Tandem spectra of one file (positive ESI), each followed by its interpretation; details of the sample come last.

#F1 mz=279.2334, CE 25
{80.9488, 82} {81.0709, 37} [C6H9+ loss of C12H22O2] {93.0706, 15} [C7H9+ loss of C11H22O2] {95.0864, 47} [C7H11+ loss of C11H20O2] {107.0862, 15} [C8H11+ loss of C10H20O2] {109.1021, 27} [C8H13+ loss of C10H18O2] {121.1020, 27} [C9H13+ loss of C9H18O2] {123.1176, 20} [C9H15+ loss of C9H16O2] {135.1171, 21} [C10H15+ loss of C8H16O2] {137.1328, 13} [C10H17+ loss of C8H14O2]
{149.0241, 87} {161.1333, 12} [C12H17+ loss of C6H14O2] {164.9211, 59} {219.0580, 15} {233.2274, 12} [C17H29+ loss of CH2O2] {243.2119, 22} [C18H27+ loss of 2 H2O] {261.2228, 34} [C18H29O+ loss of H2O] {279.2323, 100} [C18H31O2+ precursor]
Annotation: Composition C18H31O2+; not identified further. The spectrum may be mixed. RT 1275 s.

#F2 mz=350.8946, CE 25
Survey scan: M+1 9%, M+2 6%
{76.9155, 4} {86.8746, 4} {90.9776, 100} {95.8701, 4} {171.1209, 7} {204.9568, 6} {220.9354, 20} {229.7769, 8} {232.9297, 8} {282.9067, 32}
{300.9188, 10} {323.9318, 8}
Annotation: Likely inorganic or metal-containing ion. RT 1275 s.

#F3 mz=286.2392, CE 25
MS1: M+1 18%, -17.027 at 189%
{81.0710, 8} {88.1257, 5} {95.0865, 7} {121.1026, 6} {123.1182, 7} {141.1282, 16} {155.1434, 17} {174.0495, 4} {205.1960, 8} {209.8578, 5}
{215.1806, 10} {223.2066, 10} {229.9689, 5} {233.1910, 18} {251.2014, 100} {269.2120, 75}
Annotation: Composition C16H32NO3+; not identified further. This scan alone may not settle the call. RT 1275 s.

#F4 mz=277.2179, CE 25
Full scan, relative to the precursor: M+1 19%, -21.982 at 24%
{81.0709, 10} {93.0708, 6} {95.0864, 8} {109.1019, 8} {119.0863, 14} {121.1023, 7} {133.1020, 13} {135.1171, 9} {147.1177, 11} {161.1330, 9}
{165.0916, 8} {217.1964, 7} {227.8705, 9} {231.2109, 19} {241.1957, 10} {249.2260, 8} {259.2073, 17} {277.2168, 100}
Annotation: Precursor loses H2O to 259.2073, C2H4O2 to 217.1964. Small ions: 147.1177 C11H15+, 133.1020 C10H13+, 121.1023 C9H13+, 119.0863 C9H11+, 109.1019 C8H13+, 95.0864 C7H11+, 93.0708 C7H9+, 81.0709 C6H9+. No formula scored well. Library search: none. RT 1275 s.

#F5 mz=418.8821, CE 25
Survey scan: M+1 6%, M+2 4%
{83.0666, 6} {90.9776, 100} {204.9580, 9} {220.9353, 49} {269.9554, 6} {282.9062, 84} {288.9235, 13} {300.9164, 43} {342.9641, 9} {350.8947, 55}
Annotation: Likely inorganic or metal-containing ion. RT 1275 s.

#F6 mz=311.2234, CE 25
{81.0706, 28} [C6H9+] {95.0864, 34} [C7H11+] {97.1020, 13} [C7H13+] {109.1022, 22} [C8H13+] {121.1018, 26} [C9H13+ loss of C9H18O4] {123.1174, 14} [C9H15+ loss of C9H16O4] {125.0968, 11} [C8H13O+ loss of C10H18O3] {127.1121, 11} [C8H15O+ loss of C10H16O3] {135.1176, 18} [C10H15+ loss of C8H16O4] {141.1286, 14} [C9H17O+ loss of C9H14O3]
{159.1172, 12} [C12H15+ loss of C6H16O4] {164.9211, 100} {247.2073, 13} [C17H27O+ loss of CH2O2 + H2O] {251.2026, 11} [C16H27O2+ loss of C2H4O2] {275.2020, 62} [C18H27O2+ loss of 2 H2O] {279.2325, 35} {293.2125, 57} {311.2226, 19} [C18H31O4+ precursor]
Annotation: Composition C18H31O4+; not identified further. The spectrum may be mixed. RT 1275 s.

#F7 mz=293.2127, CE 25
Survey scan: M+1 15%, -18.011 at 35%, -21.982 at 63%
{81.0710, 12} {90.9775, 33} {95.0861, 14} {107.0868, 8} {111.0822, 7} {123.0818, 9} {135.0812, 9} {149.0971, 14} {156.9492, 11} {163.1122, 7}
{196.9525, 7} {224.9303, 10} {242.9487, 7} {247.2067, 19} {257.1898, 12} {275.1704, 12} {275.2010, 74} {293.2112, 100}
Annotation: Small ions: 149.0971 C10H13O+, 135.0812 C9H11O+, 123.0818 C8H11O+, 107.0868 C8H11+, 95.0861 C7H11+, 81.0710 C6H9+. No formula scored well. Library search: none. RT 1275 s.

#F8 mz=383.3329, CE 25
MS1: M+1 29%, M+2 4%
{81.0708, 3} [C6H9+] {90.9775, 1} {95.0862, 1} [C7H11+] {109.1017, 1} [C8H13+] {135.1174, 1} [C10H15+] {157.1016, 1} [C12H13+] {164.9212, 1} {246.9465, 1} {247.2425, 1} {336.8973, 1}
{365.3205, 1} {383.3320, 100} [C27H43O+ precursor]
Annotation: Composition C27H43O+; not identified further. This scan alone may not settle the call. RT 1276 s.
Possible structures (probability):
7-Oxocholesterol, CC(C)CCCC(C)C1CCC2C3C(=O)C=C4CC(O)CCC4(C)C3CCC12C as [M+H-H2O]+, p=0.27
CC(C)CCCC(C)C1CCC2C3C(C=O)=C4C=CCCC4(C)C3CCC12C as [M+H]+, p=0.06
CC(C)CCCC(C)C1CCC2C3C=CC4(OO)CC(O)CCC4(C)C3CCC12C as [M+H-2H2O]+, p=0.04
CC(C)CCCC(C)C1CCC2C3=CC=C4CC(=O)CCC4(C)C3CCC21C as [M+H]+, p=0.03
something else, p=0.60

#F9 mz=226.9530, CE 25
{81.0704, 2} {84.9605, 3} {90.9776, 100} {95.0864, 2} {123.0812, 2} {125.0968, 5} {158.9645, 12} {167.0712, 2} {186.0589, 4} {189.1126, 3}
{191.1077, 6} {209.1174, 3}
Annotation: Likely salt cluster ion: C3HO4F3Na3+. The spectrum may be mixed. RT 1276 s.

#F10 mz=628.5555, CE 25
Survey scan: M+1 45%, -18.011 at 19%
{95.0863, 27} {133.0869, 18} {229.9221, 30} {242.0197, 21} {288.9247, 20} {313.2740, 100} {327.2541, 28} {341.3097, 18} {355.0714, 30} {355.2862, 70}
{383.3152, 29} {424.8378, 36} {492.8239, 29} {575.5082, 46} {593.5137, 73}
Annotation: Best ion formula, uncertain: C37H74NO6+. This scan alone may not settle the call. RT 1276 s.

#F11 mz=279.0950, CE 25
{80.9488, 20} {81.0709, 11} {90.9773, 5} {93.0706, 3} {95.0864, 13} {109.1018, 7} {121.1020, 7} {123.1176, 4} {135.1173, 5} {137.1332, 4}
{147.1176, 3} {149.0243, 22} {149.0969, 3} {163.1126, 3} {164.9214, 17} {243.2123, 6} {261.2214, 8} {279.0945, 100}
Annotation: Best ion formula, uncertain: C18H16OP+. This scan alone may not settle the call. The spectrum may be mixed. RT 1276 s.

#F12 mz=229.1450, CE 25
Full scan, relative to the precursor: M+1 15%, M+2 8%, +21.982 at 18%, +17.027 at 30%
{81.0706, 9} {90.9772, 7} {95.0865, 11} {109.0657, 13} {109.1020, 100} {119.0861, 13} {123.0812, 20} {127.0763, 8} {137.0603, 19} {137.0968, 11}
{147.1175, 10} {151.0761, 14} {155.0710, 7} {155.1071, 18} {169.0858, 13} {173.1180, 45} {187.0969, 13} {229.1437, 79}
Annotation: Small ions: 127.0763 C7H11O2+, 123.0812 C8H11O+, 109.1020 C8H13+, 109.0657 C7H9O+, 95.0865 C7H11+, 81.0706 C6H9+. No formula scored well. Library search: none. RT 1277 s.

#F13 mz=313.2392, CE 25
{81.0708, 46} [C6H9+] {83.0866, 39} [C6H11+] {85.1021, 31} [C6H13+] {90.9777, 46} {95.0866, 57} [C7H11+] {97.1023, 35} [C7H13+] {109.1024, 53} [C8H13+] {121.1021, 23} [C9H13+ loss of C9H20O4] {123.1177, 25} [C9H15+ loss of C9H18O4] {133.1015, 22} [C10H13+ loss of C8H20O4]
{164.9213, 29} {217.1967, 30} [C16H25+ loss of C2H8O4] {235.2063, 23} {248.9008, 50} {266.9125, 41} {271.2278, 100} {277.2174, 41} {295.2293, 47} [C18H31O3+ loss of H2O]
Annotation: Composition C18H33O4+; not identified further. This scan alone may not settle the call. The spectrum may be mixed. RT 1277 s.

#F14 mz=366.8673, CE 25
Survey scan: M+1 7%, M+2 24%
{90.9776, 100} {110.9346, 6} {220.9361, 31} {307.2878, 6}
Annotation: Likely inorganic or metal-containing ion. This scan alone may not settle the call. RT 1277 s.

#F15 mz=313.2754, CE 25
{81.0709, 17} [C6H9+] {83.0868, 13} [C6H11+] {85.1022, 10} [C6H13+] {90.9779, 15} {95.0864, 30} [C7H11+] {97.1021, 13} [C7H13+] {109.1021, 21} [C8H13+] {123.1178, 11} [C9H15+ loss of C10H22O3] {141.1286, 10} [C9H17O+ loss of C10H20O2] {164.9222, 11}
{217.1969, 11} [C16H25+ loss of C3H12O3] {235.2066, 11} {248.9028, 21} {266.9132, 10} {271.2276, 35} {277.2180, 16} {295.2272, 24} {313.2748, 100} [C19H37O3+ precursor]
Annotation: Composition C19H37O3+; not identified further. May be an in-source fragment. The spectrum may be mixed. RT 1277 s.

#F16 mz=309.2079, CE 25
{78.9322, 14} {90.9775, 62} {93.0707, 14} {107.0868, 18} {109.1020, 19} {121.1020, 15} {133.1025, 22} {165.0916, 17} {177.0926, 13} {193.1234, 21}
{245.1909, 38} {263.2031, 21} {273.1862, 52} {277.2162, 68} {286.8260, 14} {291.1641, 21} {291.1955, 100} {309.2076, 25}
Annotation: Composition C18H29O4+; not identified further. The spectrum may be mixed. RT 1277 s.

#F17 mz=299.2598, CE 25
{81.0711, 74} [C6H9+] {83.0869, 63} [C6H11+] {95.0864, 100} [C7H11+] {97.1024, 58} [C7H13+] {107.0871, 31} [C8H11+ loss of C10H24O3] {109.1024, 67} [C8H13+ loss of C10H22O3] {111.1180, 54} [C8H15+ loss of C10H20O3] {121.1029, 27} [C9H13+ loss of C9H22O3] {123.1186, 45} [C9H15+ loss of C9H20O3] {133.1022, 41} [C10H13+ loss of C8H22O3]
{149.1333, 34} [C11H17+ loss of C7H18O3] {164.9223, 53} {203.1808, 32} [C15H23+ loss of C3H12O3] {221.1895, 30} {228.1859, 42} {245.2286, 54} [C18H29+ loss of 3 H2O] {257.1769, 69} {263.2391, 44} [C18H31O+ loss of 2 H2O]
Annotation: Likely formula C18H34O3 ([M+H]+, ion C18H35O3+). The spectrum may be mixed. RT 1277 s.
Possible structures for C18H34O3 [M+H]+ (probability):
FA 18:1+1O, CCCCCCCCC1OC1CCCCCCCC(=O)O, p=0.30
something else, p=0.70

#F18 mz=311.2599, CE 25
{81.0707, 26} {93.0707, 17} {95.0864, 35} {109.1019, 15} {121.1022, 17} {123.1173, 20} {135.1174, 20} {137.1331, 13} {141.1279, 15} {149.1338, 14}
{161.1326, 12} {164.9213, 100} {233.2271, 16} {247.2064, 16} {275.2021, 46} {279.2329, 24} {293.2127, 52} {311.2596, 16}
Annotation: Best ion formula, uncertain: C19H35O3+. The call may need more than this one scan. The spectrum may be mixed. RT 1278 s.

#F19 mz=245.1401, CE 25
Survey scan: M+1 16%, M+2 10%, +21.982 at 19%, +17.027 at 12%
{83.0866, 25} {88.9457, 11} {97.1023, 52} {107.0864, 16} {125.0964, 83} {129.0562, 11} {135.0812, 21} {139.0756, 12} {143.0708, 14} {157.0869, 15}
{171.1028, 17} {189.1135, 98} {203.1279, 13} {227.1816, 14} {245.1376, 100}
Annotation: Precursor loses C6H10O5 to 83.0866. Small ions: 171.1028 C9H15O3+, 157.0869 C8H13O3+, 129.0562 C6H9O3+, 107.0864 C8H11+, 97.1023 C7H13+, 83.0866 C6H11+. No formula scored well. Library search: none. RT 1278 s.

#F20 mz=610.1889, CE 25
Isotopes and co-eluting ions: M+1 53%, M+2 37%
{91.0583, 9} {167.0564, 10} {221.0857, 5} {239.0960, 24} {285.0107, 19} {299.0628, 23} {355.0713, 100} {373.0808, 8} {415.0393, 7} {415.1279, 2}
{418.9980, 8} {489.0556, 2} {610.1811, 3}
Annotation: Likely siloxane background ion. RT 1278 s.

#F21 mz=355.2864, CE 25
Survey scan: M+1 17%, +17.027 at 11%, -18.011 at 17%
{81.0709, 32} [C6H9+] {83.0865, 23} [C6H11+] {90.9777, 15} {95.0865, 32} [C7H11+] {97.1022, 19} [C7H13+] {109.1025, 22} [C8H13+] {111.1178, 13} [C8H15+] {123.1172, 15} [C9H15+] {137.1338, 12} [C10H17+] {141.1283, 13} [C9H17O+]
{227.0714, 22} {245.2282, 23} [C18H29+ loss of C3H10O4] {258.8664, 15} {263.2391, 20} [C18H31O+ loss of C3H8O3] {299.2603, 13} [C18H35O3+ loss of C3H4O] {308.9016, 60} {331.9173, 14} {355.2862, 100} [C21H39O4+ precursor]
Annotation: Composition C21H39O4+; not identified further. RT 1279 s.

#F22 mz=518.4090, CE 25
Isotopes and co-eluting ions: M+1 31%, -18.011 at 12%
{90.9006, 8} {119.8936, 8} {125.0975, 13} [C8H13O+] {189.1128, 19} [C9H17O4+] {227.1290, 63} [C12H19O4+] {245.1395, 50} [C12H21O5+] {264.2627, 7} {313.2761, 71} [C19H37O3+] {341.2676, 9} {483.3722, 100} [C28H51O6+ loss of H2O + NH3]
Annotation: Best ion formula, uncertain: C28H56NO7+. RT 1279 s.

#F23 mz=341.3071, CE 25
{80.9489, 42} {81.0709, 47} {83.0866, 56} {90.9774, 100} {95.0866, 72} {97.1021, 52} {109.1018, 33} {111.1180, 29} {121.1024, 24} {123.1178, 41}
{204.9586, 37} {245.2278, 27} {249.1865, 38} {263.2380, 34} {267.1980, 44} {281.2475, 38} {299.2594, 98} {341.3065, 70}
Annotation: Likely formula C21H40O3 ([M+H]+, ion C21H41O3+). The spectrum may be mixed. RT 1279 s.

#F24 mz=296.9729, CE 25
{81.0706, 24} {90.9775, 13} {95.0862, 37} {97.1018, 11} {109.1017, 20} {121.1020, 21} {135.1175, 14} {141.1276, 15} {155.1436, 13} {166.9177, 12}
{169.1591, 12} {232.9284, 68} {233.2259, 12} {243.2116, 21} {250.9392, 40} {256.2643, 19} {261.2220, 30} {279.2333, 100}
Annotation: Small ions: 95.0862 C7H11+, 81.0706 C6H9+. No formula scored well. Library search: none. The spectrum may be mixed. RT 1279 s.

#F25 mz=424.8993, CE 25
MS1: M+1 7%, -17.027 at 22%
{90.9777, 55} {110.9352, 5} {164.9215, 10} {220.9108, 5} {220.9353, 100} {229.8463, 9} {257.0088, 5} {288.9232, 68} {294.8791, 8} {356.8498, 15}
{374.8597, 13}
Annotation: Likely inorganic or metal-containing ion. This scan alone may not settle the call. RT 1280 s.

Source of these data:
Sample origin: Mus musculus
Acquired on: Thermo Q Exactive Plus Orbitrap
Material: liver
Method: positive mode, reversed phase C18
Genotype: wild type
Treatment: normal diet
Time: 16 weeks
Sample: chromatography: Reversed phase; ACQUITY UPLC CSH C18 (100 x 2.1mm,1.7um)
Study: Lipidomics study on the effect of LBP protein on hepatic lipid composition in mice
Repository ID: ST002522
